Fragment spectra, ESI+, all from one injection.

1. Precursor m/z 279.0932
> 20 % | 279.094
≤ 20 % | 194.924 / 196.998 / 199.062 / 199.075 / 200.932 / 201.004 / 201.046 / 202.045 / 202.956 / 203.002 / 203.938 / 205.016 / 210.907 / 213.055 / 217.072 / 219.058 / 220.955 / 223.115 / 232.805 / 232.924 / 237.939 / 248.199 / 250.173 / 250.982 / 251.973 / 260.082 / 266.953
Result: Precursor loses C6H6 to 201.046. Ranked ion formulas (unconfirmed): C12H15N4O2S+ (44% of fragment height). Elutes at 0.3 min.

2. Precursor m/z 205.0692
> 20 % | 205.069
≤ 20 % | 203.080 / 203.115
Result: Composition C6H14NaO6+; not identified further. This ion alone may not settle the call. Elutes at 0.7 min.

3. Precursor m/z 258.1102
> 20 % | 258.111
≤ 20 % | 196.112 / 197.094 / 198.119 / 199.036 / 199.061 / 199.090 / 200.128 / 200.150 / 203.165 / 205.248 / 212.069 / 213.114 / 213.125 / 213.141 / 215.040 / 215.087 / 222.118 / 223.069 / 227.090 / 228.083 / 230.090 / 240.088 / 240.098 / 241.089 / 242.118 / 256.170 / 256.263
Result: Best ion formula, uncertain: C8H21NO6P+. This scan alone may not settle the call. Elutes at 0.7 min.

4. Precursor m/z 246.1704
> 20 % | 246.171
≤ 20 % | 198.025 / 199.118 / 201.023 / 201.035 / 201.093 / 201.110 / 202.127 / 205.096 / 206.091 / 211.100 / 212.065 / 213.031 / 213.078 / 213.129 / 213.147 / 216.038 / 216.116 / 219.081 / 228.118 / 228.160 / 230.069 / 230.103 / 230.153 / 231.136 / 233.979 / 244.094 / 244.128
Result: Precursor loses H2O to 228.160, C2H7N to 201.110. Elutes at 0.7 min.

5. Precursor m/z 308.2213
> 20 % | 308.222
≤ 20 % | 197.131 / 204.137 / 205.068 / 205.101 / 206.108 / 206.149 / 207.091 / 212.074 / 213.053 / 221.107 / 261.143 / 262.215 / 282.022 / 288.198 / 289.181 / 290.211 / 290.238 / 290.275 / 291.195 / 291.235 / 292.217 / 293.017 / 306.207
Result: Precursor loses H2O to 290.211, CH2O2 to 262.215. Ranked ion formulas (unconfirmed): C18H30NO3+ (52% of fragment height). The first would be C18H29NO3 as [M+H]+. Assuming C18H30NO3+: peaks explained: 291.195 C18H27O3+, 290.211 C18H28NO2+, 262.215 C17H28NO+, 204.137 C13H18NO+, 197.131 C15H17+. Elutes at 0.8 min.

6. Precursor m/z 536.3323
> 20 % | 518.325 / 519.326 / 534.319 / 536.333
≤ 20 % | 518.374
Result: Not annotated. Elutes at 0.8 min.

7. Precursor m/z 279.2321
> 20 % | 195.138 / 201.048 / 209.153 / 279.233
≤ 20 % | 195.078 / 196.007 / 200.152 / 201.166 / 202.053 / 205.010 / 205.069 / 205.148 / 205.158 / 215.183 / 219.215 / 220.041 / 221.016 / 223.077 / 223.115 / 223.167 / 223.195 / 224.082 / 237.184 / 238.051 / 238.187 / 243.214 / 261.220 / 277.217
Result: Precursor loses H2O to 261.220, C3H6 to 237.184, C4H8 to 223.167. Elutes at 0.9 min.

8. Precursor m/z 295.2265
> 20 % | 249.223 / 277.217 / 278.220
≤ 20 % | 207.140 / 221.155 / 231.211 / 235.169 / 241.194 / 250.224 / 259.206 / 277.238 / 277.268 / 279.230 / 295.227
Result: Ranked ion formulas (unconfirmed): C18H31O3+ (70% of fragment height). The first would be C18H30O3 as [M+H]+. Assuming C18H31O3+: assigned ions: 277.217 C18H29O2+, 259.206 C18H27O+, 249.223 C17H29O+, 241.194 C18H25+, 235.169 C15H23O2+, 231.211 C17H27+, 221.155 C14H21O2+, 207.140 C13H19O2+. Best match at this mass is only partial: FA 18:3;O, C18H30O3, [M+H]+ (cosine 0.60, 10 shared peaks). Elutes at 0.9 min.

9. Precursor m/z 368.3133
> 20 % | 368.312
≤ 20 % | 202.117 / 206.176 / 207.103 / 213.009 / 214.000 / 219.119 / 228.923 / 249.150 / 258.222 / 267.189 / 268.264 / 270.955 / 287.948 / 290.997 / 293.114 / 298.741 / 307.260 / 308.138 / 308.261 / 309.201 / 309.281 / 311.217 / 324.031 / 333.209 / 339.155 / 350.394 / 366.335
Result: Composition C20H43NNaO3+; not identified further. This ion alone may not settle the call. Elutes at 0.9 min.

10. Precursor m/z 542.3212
> 20 % | 483.251 [C23H41NaO7P+ (loss of C3H9N)] / 542.323 [precursor]
≤ 20 % | 337.273 / 483.300 / 484.252
Result: Ion C26H50NNaO7P+, likely [M+Na]+ of C26H50NO7P; structure open. Estimated probability 0.92. Elutes at 0.9 min.

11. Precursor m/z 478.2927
> 20 % | 337.274 [C21H37O3+] / 478.296 [precursor]
≤ 20 % | 216.061 [C5H15NO6P+] / 263.237 [C18H31O+] / 306.280 [C20H36NO+] / 338.276 / 341.210 / 441.304 / 443.318 / 460.284 [C23H43NO6P+ (loss of H2O)] / 461.286 / 476.282
Result: Likely the lipid LPE 18:2 (C23H44NO7P, [M+H]+). Estimated probability 0.75. Elutes at 1.0 min.

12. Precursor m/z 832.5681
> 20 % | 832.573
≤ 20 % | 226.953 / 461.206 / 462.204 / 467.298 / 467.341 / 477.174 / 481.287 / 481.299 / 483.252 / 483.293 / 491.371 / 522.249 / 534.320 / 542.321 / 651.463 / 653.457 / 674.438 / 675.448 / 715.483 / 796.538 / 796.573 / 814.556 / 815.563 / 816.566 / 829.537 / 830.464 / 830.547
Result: Precursor loses H2O to 814.556, 2 H2O to 796.538. Elutes at 1.0 min.

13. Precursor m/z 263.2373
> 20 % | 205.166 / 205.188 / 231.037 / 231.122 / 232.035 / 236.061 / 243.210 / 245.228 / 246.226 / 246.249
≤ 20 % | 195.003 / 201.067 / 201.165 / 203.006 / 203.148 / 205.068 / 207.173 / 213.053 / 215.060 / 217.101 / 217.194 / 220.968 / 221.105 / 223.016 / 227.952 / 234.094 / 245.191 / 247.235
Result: Precursor loses C2H6O to 217.194, C4H8 to 207.173. Elutes at 1.0 min.

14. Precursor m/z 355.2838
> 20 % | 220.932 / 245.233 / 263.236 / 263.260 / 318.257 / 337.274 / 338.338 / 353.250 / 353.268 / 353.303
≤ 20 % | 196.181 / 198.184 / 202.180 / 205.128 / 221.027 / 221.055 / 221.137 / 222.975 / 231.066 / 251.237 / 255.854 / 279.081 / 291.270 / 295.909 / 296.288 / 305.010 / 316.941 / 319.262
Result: Best ion formula, uncertain: C21H39O4+. The call may need more than this one scan. Elutes at 1.1 min.

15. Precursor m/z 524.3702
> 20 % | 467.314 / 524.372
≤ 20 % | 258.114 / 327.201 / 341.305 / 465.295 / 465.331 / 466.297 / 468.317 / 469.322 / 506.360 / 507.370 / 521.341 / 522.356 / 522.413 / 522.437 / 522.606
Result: Precursor loses C3H9N to 465.295. Ranked ion formulas (unconfirmed): C28H50N3O6+ (77% of fragment height). Elutes at 1.1 min.

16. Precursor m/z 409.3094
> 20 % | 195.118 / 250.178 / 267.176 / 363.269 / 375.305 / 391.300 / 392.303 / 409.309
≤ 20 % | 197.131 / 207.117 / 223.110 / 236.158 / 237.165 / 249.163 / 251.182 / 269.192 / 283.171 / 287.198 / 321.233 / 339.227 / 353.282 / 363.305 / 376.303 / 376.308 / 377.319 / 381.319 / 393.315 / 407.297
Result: Ranked ion formulas (unconfirmed): C28H41O2+ (86% of fragment height). Assuming C28H41O2+: peaks explained: 391.300 C28H39O+, 381.319 C27H41O+, 363.305 C27H39+, 363.269 C26H35O+, 353.282 C25H37O+, 287.198 C19H27O2+, 283.171 C19H23O2+, 269.192 C19H25O+, 267.176 C19H23O+, 249.163 C19H21+, 237.165 C18H21+, 223.110 C16H15O+, 207.117 C16H15+, 197.131 C15H17+, 195.118 C15H15+. Elutes at 1.2 min.

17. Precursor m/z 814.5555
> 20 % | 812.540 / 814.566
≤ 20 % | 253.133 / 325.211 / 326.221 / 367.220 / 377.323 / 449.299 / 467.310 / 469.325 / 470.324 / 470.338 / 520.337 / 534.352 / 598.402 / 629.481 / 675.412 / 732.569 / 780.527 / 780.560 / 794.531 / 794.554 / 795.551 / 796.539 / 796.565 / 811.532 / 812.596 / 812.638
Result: Precursor loses H2O to 796.539, H2S to 780.560. Elutes at 1.2 min.

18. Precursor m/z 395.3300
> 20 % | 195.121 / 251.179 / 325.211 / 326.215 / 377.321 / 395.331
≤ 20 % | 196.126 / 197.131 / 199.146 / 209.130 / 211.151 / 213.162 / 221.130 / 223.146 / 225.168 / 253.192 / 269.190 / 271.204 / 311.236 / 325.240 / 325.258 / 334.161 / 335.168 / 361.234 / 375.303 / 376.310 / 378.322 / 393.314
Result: Best ion formula, uncertain: C28H43O+. Some main peaks are unassigned, so the spectrum may be mixed. Elutes at 1.2 min.

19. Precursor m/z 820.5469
> 20 % | 637.484 / 638.485 / 761.467 [C41H71NaO9P+ (loss of C3H9N)] / 820.546 [precursor]
≤ 20 % | 301.211 / 465.230 [C21H38O9P+] / 597.503 / 635.453 / 635.470 / 636.461 / 639.488 / 759.468 / 762.463 [C40H70NNaO9P+ (loss of C4H10)] / 762.473 / 763.485 [C41H73NaO9P+ (loss of C3H7N)] / 818.519 / 818.539 / 818.597
Result: Best ion formula, uncertain: C44H80NNaO9P+. Estimated probability 0.58. Elutes at 1.3 min.
